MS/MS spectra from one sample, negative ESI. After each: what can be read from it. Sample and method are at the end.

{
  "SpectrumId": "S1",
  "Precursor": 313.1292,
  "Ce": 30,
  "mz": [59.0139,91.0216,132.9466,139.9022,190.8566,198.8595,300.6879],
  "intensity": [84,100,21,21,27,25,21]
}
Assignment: Ion formula probably C15H21O7-. This ion alone may not settle the call. Much of the strong signal is not assigned to this ion. The spectrum may be mixed. Eluted at 19.4 min.

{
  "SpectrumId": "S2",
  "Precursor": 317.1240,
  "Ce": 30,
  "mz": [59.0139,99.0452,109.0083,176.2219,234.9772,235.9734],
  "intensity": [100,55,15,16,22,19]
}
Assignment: Ion formula C14H21O8-; adduct and structure open. A better scan would help confirm this. Estimated probability 0.90. The spectrum may be mixed. Eluted at 19.4 min.
Assigned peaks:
  99.0452 C5H7O2-
  59.0139 C2H3O2-

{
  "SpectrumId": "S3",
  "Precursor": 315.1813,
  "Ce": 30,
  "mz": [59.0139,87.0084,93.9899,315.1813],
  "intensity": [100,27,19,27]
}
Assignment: Ion formula probably C16H27O6-. Estimated probability 0.82. The spectrum may be mixed. Eluted at 19.4 min.
Assigned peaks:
  315.1813 C16H27O6- (precursor)
  87.0084 C3H3O3-
  59.0139 C2H3O2-

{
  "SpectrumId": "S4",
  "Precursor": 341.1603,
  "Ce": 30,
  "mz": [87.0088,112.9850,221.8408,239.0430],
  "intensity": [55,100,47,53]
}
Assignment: Ion formula probably C17H25O7-. This ion alone may not settle the call. Much of the strong signal is not assigned to this ion. The spectrum may be mixed. Eluted at 19.4 min.

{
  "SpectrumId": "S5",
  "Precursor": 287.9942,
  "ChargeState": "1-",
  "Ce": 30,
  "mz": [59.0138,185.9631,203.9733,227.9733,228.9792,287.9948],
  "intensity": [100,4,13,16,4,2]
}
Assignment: Losses from the precursor: C2H4O2 to 227.9733. Tentative formulas, best first: C8H8N3O5P2- (score 0.69, explains 87%); C6H11NO8PS- (score 0.18, explains 82%). Top candidate: [M-H]- of C8H9N3O5P2. Assuming C8H8N3O5P2-: fragment formulas: 227.9733 C6H4N3O3P2-, 203.9733 C4H4N3O3P2-, 59.0138 C2H3O2-. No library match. Eluted at 19.4 min.

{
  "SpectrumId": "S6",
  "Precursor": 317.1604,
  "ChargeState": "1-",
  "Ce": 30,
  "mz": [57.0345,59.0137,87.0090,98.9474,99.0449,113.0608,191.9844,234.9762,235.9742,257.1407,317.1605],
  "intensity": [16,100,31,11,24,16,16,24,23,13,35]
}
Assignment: Ion formula probably C15H25O7-. Estimated probability 0.84. Eluted at 19.4 min.
Assigned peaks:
  317.1605 C15H25O7- (precursor)
  113.0608 C6H9O2-
  99.0449 C5H7O2-
  87.0090 C3H3O3-
  59.0137 C2H3O2-
  57.0345 C3H5O-

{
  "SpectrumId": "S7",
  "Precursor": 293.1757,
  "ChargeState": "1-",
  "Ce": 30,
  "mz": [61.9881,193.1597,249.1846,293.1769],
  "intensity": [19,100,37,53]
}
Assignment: Ion formula C17H25O4-; adduct and structure open. A better scan would help confirm this. Estimated probability 0.96. Eluted at 19.4 min.
Assigned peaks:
  293.1769 C17H25O4- (precursor)
  193.1597 C13H21O-

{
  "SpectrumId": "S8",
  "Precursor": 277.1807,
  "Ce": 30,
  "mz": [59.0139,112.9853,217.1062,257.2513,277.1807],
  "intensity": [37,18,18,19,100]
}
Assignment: Ion formula probably C17H25O3-. The spectrum may be mixed. Eluted at 19.4 min.

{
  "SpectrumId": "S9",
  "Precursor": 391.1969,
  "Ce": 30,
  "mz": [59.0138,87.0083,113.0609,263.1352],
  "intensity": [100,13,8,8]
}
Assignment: Ion formula probably C18H31O9-. Estimated probability 0.66. The spectrum may be mixed. Eluted at 19.4 min.
Assigned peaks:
  113.0609 C6H9O2-
  87.0083 C3H3O3-
  59.0138 C2H3O2-

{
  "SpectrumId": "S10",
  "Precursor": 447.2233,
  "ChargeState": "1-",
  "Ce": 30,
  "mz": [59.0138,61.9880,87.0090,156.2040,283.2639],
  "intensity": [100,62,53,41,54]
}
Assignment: Ion formula probably C21H35O10-. A better scan would help confirm this. Estimated probability 0.88. The spectrum may be mixed. Eluted at 19.4 min.
Assigned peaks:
  87.0090 C3H3O3-
  59.0138 C2H3O2-

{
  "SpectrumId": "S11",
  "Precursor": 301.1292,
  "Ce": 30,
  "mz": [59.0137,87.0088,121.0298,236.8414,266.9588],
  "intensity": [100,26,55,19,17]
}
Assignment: Ion formula probably C14H21O7-. Estimated probability 0.68. The spectrum may be mixed. Eluted at 19.4 min.
Assigned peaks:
  121.0298 C7H5O2-
  87.0088 C3H3O3-
  59.0137 C2H3O2-

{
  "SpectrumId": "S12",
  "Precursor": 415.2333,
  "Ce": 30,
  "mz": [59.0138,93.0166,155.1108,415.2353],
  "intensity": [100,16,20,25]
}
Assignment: Ion formula probably C21H35O8-. Estimated probability 0.86. The spectrum may be mixed. Eluted at 19.4 min.
Assigned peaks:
  415.2353 C21H35O8- (precursor)
  59.0138 C2H3O2-

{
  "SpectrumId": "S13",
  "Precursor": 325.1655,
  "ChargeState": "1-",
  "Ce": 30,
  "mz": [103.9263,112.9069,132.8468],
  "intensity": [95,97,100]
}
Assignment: Ion formula probably C17H25O6-. A better scan would help confirm this. The spectrum may be mixed. Eluted at 19.4 min.

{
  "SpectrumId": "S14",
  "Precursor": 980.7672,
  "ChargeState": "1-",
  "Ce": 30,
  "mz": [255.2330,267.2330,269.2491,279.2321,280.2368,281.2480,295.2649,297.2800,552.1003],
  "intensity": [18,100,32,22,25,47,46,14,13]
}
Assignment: Ion formula probably C57H107NO9P-. Estimated probability 0.55. Eluted at 19.4 min.
Assigned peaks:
  297.2800 C19H37O2-
  295.2649 C19H35O2-
  281.2480 C18H33O2-
  279.2321 C18H31O2-
  269.2491 C17H33O2-
  267.2330 C17H31O2-
  255.2330 C16H31O2-
Possible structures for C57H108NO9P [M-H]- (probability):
  CCCCCCCCC=CCCCCCCCC(=O)NCCOP(=O)(O)OCC(COC(=O)CCCCCCCCCCCCCCC)OC(=O)CCCCC=CCCCCCCCCCCC, p=0.11
  CCCCCCCCC=CCCCCCCCC(=O)NCCOP(=O)(O)OCC(COC(=O)CCCCCCCCCCCCCCC)OC(=O)CCCCCCCC=CCCCCCCCC, p=0.06
  something else, p=0.83

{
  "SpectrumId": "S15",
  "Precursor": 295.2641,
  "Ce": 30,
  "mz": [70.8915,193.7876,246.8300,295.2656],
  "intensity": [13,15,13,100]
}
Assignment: Ion formula C19H35O2-; adduct and structure open. Possibly formed in the source. Eluted at 19.4 min.

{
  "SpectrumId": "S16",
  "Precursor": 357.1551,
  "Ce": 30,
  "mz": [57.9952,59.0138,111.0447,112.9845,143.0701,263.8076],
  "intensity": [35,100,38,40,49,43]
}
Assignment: Ion formula C17H25O8-; adduct and structure open. A better scan would help confirm this. The spectrum may be mixed. Eluted at 19.4 min.

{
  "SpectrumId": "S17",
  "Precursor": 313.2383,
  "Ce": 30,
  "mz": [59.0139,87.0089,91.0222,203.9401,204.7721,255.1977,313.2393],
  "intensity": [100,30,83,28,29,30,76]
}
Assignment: Ion formula probably C18H33O4-. The spectrum may be mixed. Eluted at 19.4 min.

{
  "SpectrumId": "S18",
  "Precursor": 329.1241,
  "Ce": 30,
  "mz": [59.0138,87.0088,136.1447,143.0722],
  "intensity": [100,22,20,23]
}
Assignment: Ion formula probably C15H21O8-. A better scan would help confirm this. Estimated probability 0.83. The spectrum may be mixed. Eluted at 19.4 min.
Assigned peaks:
  143.0722 C7H11O3-
  87.0088 C3H3O3-
  59.0138 C2H3O2-

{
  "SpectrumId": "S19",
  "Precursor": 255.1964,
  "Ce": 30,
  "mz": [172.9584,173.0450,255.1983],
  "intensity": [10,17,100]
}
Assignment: Ion formula C15H27O3-; adduct and structure open. A better scan would help confirm this. The spectrum may be mixed. Eluted at 19.4 min.

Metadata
Organism or sample type: Caenorhabditis elegans
Acquired on: Thermo Orbitrap ID-X Tribrid
Sample metadata: genotype: osm-8(dr170) mutant; time: day 1 adult; medium: NGM plates with OP50, 51 mM NaCl; material: whole worms (day 1 adults); method: negative mode lipidomics, C18; chromatography: Reversed phase; Thermo Accucore Vanquish C18+ UHPLC (100 x 2.1mm, 1.5um)
Project: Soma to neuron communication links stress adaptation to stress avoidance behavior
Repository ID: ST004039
